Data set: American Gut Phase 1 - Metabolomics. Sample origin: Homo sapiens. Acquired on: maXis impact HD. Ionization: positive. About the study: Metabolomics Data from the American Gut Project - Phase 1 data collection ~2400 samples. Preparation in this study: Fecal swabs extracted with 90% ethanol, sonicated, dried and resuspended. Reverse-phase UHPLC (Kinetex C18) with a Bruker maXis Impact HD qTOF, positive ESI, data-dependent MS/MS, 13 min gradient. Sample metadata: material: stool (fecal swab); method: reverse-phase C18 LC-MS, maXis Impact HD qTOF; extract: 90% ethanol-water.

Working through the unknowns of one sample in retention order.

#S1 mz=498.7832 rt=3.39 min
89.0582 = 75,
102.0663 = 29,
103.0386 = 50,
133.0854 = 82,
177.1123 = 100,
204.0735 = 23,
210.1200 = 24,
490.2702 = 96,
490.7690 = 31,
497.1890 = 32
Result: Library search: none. No confident formula. Small ions: 103.0386 C4H7O3+.

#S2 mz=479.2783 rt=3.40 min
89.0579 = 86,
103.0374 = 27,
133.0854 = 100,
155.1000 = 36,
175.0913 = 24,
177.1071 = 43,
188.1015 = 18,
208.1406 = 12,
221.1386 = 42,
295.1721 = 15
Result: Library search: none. No confident formula.

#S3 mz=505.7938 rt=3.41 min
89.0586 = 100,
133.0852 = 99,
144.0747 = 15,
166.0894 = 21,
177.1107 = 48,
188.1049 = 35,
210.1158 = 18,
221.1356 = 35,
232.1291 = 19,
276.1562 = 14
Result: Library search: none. No confident formula. Small ions: 89.0586 C4H9O2+.

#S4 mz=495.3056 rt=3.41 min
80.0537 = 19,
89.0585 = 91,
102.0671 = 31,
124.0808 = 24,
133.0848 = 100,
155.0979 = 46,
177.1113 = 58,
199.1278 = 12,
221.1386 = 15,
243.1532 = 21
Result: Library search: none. No confident formula. Small ions: 89.0585 C4H9O2+.

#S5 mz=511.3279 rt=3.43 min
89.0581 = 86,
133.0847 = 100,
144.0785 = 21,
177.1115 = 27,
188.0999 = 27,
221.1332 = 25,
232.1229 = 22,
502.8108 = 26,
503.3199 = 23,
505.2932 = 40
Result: Ion formula probably C28H47O8+. This scan alone may not settle the call. Some main peaks are unassigned, so the spectrum may be mixed.

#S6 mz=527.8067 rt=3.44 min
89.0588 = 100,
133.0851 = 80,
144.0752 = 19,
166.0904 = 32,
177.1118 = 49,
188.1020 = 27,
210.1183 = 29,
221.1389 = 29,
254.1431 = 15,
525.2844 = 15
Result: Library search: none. No confident formula. Small ions: 89.0588 C4H9O2+.

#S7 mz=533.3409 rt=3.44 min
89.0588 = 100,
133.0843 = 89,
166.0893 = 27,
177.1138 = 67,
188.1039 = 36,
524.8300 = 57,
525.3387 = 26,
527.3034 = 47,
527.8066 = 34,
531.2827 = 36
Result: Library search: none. No confident formula. Small ions: 89.0588 C4H9O2+.

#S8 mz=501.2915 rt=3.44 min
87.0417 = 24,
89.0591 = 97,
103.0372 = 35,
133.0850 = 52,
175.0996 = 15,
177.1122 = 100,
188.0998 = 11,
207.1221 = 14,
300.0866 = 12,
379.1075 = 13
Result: Ion formula probably C22H45O12+.
Peak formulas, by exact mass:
207.1221: C9H19O5+
133.0850: C6H13O3+
89.0591: C4H9O2+
Chance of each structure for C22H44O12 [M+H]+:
C1COCCOCCOCOCCOCCOCCOCCOCOCCOCCOCCO1 0.07
CC(=O)OCCOCCOCCOCCOCCOCCOCCOCCOCCOCCO (in silico) 0.04
none of these 0.89

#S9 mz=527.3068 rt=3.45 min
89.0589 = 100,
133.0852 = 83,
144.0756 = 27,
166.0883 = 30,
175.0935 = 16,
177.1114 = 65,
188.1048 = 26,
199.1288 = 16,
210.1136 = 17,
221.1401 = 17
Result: Ion formula probably C24H47O12+. This scan alone may not settle the call.
Peak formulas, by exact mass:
133.0852: C6H13O3+
89.0589: C4H9O2+

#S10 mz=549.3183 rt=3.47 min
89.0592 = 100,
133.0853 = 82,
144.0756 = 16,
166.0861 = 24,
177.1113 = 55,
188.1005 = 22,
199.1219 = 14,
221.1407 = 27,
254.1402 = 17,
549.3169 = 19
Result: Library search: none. No confident formula. Small ions: 144.0756 C5H10N3O2+, 89.0592 C4H9O2+.

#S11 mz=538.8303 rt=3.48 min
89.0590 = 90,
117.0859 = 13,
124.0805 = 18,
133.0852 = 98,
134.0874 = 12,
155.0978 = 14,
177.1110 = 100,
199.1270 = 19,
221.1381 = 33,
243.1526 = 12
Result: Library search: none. No confident formula. Small ions: 89.0590 C4H9O2+.

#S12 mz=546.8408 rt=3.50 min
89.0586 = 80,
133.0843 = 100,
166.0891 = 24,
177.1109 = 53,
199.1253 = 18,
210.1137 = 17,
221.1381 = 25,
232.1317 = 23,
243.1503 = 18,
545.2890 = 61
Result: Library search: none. No confident formula. Small ions: 89.0586 C4H9O2+.

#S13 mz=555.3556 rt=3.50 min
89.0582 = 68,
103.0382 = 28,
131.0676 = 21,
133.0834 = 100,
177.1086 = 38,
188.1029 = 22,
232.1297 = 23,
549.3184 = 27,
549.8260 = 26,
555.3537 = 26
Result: Ion formula probably C30H51O9+. This scan alone may not settle the call. Some main peaks are unassigned, so the spectrum may be mixed.

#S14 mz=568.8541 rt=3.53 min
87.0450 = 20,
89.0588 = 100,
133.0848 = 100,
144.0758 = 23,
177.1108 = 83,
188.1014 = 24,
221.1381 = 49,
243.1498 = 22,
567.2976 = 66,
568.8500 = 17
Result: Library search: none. No confident formula. Small ions: 144.0758 C5H10N3O2+, 89.0588 C4H9O2+.

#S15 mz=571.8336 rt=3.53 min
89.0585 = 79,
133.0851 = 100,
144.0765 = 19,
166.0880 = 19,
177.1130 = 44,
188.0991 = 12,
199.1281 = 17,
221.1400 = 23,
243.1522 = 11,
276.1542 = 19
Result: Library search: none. No confident formula.
